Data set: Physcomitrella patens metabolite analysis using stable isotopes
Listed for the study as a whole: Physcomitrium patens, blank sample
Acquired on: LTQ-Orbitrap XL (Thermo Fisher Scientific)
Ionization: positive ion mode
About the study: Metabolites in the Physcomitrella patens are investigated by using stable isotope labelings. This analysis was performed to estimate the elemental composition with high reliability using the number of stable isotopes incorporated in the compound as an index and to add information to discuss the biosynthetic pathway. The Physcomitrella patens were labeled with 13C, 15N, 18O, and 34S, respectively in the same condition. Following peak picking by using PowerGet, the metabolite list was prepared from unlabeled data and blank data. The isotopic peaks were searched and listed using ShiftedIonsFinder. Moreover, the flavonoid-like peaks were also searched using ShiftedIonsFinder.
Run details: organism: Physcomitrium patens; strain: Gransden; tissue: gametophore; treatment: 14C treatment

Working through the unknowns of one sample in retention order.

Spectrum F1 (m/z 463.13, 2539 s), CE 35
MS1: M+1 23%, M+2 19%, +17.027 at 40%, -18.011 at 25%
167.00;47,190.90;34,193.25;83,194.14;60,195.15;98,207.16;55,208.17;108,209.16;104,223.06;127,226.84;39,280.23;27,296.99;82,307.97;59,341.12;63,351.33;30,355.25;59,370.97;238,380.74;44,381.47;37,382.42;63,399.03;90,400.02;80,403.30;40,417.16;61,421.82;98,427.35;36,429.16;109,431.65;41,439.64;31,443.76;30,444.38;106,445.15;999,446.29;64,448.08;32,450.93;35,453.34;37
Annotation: Tentative composition C23H22F3N2O3S+. This spectrum alone may not be enough to confirm it.

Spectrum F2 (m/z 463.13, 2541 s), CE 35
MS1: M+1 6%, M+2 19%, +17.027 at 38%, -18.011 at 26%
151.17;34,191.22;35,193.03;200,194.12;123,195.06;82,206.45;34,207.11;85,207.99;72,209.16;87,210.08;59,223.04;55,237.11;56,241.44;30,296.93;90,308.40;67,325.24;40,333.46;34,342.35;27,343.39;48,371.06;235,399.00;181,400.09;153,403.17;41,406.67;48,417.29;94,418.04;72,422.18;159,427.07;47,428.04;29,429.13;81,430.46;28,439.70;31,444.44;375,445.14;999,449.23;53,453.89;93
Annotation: Tentative composition C23H22F3N2O3S+. This spectrum alone may not be enough to confirm it.

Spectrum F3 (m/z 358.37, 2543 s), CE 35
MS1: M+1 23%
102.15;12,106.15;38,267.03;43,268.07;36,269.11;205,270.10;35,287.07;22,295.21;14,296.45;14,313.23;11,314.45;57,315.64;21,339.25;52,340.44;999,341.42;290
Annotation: Tentative composition C22H48NO2+. This spectrum alone may not be enough to confirm it.

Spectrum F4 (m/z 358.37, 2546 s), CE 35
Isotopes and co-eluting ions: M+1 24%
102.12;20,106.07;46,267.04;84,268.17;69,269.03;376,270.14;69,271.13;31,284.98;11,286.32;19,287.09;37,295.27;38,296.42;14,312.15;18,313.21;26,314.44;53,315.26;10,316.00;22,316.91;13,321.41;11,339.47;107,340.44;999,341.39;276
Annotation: Tentative composition C22H48NO2+. This spectrum alone may not be enough to confirm it.

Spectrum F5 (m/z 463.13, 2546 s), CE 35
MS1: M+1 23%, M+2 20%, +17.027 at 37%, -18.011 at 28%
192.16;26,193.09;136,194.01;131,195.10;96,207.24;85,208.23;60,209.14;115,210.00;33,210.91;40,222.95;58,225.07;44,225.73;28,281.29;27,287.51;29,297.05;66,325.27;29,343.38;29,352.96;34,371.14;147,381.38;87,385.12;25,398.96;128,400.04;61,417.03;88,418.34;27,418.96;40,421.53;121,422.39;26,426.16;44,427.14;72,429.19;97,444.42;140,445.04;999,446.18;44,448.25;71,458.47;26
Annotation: Tentative composition C23H22F3N2O3S+. This spectrum alone may not be enough to confirm it.

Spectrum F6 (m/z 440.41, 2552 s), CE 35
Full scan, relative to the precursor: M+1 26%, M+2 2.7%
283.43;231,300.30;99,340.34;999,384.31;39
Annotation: Tentative composition C27H54NO3+. This spectrum alone may not be enough to confirm it.

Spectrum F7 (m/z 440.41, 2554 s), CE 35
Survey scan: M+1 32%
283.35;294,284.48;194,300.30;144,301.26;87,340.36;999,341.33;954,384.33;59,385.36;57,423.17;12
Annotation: Tentative composition C27H54NO3+. This spectrum alone may not be enough to confirm it.

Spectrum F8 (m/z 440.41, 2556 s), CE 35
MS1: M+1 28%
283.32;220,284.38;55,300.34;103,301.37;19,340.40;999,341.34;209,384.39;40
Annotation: Tentative composition C27H54NO3+. This spectrum alone may not be enough to confirm it.
